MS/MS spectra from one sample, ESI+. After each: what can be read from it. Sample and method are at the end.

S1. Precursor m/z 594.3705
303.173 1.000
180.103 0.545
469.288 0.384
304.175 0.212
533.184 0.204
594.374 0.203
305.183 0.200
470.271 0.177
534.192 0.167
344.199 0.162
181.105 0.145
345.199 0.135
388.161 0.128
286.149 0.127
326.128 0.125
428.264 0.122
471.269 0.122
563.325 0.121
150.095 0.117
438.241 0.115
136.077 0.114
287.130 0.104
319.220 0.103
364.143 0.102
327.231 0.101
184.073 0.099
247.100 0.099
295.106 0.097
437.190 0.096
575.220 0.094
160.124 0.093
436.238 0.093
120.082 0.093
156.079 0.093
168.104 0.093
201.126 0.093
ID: Precursor loses CH5N to 563.325. Small ions: 136.077 C8H10NO+. RT = 308 s

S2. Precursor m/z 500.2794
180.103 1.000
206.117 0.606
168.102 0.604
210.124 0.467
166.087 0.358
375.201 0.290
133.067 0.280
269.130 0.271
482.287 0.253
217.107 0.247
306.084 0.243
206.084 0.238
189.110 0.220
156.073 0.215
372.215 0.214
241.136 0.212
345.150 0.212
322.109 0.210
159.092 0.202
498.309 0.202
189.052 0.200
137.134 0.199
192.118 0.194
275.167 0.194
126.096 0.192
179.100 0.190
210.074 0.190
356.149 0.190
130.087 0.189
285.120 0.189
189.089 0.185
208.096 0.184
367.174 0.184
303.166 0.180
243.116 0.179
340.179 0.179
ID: Small ions: 159.092 C10H11N2+, 137.134 C10H17+, 130.087 C6H12NO2+. Often a marker: 159.092 (tryptophan immonium); isomers are possible. RT = 330 s

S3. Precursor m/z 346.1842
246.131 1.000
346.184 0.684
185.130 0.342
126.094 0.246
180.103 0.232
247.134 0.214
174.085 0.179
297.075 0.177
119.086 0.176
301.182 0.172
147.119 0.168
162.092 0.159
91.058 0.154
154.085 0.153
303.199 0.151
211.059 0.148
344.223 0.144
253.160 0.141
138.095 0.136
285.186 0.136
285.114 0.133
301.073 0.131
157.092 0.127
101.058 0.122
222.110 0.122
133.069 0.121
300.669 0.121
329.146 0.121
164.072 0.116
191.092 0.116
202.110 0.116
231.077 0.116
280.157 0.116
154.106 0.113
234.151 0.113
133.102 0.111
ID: Small ions: 133.102 C10H13+, 119.086 C9H11+. RT = 332 s

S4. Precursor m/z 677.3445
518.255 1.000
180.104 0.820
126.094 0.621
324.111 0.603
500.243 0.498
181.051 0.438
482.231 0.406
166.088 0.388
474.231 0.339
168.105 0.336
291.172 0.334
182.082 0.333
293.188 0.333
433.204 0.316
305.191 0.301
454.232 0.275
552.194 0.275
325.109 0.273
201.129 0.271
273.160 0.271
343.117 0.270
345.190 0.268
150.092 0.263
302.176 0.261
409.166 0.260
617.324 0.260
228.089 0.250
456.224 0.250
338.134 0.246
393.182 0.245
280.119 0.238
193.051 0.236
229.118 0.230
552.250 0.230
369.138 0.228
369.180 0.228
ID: Precursor loses C2H4O2 to 617.324. Small ions: 166.088 C9H12NO2+, 150.092 C9H12NO+. RT = 334 s

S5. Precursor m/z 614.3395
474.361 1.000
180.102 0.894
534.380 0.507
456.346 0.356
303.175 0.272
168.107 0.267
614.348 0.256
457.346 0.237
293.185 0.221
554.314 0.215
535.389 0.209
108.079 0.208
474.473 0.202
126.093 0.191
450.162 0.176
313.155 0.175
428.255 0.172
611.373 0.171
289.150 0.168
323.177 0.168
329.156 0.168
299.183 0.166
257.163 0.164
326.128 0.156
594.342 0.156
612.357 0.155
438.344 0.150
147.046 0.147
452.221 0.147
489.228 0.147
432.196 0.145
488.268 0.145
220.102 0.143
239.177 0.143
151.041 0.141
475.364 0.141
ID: Ranked ion formulas (unconfirmed): C31H54NO7P2+, score 0.08. Precursor loses C2H4O2 to 554.314, SO3 to 534.380. Small ions: 126.093 C7H12NO+. RT = 336 s

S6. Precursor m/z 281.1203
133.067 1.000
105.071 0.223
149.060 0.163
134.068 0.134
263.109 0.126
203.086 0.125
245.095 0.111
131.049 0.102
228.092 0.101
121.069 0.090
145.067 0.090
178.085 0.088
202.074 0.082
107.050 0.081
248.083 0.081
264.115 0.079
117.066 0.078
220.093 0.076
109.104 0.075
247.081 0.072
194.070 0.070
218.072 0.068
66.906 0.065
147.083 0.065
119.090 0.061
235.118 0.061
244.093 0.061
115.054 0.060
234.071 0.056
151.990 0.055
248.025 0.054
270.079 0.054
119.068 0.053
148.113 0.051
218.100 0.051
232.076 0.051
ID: Ion formula probably C18H17O3+. Some main peaks are unassigned, so the spectrum may be mixed. RT = 360 s

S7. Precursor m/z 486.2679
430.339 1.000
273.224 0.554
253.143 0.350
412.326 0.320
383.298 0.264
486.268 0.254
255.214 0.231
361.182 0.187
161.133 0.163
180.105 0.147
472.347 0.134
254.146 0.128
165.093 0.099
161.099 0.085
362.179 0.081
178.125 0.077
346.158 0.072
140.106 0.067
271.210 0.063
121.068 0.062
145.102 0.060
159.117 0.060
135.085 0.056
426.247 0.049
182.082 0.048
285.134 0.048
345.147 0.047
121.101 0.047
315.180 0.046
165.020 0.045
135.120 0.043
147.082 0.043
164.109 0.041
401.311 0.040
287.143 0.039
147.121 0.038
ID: Small ions: 161.133 C12H17+, 159.117 C12H15+, 145.102 C11H13+. RT = 374 s

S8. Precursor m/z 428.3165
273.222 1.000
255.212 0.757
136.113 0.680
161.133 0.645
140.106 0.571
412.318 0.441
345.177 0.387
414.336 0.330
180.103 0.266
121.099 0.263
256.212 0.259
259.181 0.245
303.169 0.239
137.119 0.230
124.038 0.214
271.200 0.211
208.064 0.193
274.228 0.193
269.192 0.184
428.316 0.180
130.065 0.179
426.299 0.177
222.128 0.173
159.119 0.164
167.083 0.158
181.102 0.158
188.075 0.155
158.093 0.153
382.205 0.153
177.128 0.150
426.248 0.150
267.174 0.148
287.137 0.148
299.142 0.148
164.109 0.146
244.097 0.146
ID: Ion formula C27H42NO3+; adduct and structure open. Possibly formed in the source. RT = 390 s

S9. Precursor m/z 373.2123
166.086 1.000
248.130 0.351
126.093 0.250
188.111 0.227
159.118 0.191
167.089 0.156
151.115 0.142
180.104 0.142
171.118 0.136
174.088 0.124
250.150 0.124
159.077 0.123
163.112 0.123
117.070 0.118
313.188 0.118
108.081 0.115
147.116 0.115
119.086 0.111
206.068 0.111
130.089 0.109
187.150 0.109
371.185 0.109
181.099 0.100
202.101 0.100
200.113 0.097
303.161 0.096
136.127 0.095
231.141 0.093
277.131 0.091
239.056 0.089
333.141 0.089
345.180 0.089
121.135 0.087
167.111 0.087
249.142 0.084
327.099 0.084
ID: Small ions: 171.118 C13H15+, 159.118 C12H15+, 119.086 C9H11+, 117.070 C9H9+, 108.081 C7H10N+. RT = 393 s

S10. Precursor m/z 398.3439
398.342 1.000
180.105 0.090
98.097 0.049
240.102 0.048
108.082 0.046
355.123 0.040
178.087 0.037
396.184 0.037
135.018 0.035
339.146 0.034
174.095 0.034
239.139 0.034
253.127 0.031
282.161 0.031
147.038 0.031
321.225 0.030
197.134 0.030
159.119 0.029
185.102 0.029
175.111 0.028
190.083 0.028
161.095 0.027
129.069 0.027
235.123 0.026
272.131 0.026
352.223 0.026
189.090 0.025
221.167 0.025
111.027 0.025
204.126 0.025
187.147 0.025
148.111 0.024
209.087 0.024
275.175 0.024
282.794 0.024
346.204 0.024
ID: Ion formula probably C27H44NO+. RT = 397 s

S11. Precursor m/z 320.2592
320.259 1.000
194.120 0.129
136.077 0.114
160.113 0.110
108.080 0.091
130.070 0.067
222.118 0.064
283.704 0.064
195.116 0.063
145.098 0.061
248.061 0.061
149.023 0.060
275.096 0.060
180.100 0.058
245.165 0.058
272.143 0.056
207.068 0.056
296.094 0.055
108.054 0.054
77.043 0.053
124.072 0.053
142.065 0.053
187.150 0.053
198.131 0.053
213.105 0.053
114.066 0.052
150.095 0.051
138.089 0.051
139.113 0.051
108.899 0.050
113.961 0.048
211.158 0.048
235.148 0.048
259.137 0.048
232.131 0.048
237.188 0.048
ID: Ion formula C20H34NO2+; adduct and structure open. RT = 398 s

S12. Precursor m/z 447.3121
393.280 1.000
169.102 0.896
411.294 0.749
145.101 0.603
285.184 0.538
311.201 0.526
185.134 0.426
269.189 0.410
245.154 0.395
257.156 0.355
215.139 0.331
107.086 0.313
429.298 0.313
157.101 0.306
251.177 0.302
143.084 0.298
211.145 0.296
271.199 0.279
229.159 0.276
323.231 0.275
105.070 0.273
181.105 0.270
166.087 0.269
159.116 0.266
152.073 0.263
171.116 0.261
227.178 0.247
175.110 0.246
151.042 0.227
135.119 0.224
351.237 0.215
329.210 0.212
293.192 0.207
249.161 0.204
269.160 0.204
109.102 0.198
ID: Ion formula C27H43O5+; adduct and structure open. RT = 406 s

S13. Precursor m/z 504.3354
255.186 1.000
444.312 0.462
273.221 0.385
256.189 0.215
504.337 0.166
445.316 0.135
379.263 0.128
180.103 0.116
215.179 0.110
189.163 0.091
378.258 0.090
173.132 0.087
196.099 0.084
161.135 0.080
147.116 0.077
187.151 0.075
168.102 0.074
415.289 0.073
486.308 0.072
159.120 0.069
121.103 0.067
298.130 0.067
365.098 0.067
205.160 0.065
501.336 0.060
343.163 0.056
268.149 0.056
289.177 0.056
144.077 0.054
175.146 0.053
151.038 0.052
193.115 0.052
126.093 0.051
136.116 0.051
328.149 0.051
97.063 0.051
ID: Precursor loses C2H4O2 to 444.312. Small ions: 144.077 C5H10N3O2+. RT = 416 s

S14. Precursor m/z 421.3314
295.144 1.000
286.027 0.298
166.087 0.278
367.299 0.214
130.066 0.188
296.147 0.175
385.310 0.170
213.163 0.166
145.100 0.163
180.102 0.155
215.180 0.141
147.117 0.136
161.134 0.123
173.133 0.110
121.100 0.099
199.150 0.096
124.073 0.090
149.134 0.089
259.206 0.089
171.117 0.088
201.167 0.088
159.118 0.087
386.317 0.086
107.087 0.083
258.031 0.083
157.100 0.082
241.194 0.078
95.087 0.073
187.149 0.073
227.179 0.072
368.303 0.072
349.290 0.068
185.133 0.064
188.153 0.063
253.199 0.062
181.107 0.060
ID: Ion formula probably C26H45O4+. Some main peaks are unassigned, so the spectrum may be mixed. RT = 417 s

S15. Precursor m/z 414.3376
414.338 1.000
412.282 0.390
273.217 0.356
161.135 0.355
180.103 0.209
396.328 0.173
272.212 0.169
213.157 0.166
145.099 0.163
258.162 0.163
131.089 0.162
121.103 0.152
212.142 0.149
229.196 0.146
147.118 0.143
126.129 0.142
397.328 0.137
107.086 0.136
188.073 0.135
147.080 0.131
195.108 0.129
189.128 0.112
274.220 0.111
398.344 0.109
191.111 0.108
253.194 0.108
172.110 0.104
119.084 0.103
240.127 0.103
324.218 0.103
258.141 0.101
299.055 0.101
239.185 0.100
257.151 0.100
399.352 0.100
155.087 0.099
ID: Ion formula probably C27H44NO2+. RT = 419 s

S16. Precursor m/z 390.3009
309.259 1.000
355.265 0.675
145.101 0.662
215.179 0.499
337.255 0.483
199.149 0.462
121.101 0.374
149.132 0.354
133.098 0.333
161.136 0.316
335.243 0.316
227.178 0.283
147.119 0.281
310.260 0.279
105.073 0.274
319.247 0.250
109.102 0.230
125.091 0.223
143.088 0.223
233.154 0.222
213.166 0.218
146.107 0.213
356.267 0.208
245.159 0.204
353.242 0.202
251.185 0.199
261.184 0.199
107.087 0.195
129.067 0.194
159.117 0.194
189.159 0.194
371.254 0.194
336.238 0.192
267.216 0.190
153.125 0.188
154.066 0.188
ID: Ion formula C24H40NO3+; adduct and structure open. RT = 420 s

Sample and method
The study covers: Homo sapiens, Rattus norvegicus
Instrument: maXis
Preparation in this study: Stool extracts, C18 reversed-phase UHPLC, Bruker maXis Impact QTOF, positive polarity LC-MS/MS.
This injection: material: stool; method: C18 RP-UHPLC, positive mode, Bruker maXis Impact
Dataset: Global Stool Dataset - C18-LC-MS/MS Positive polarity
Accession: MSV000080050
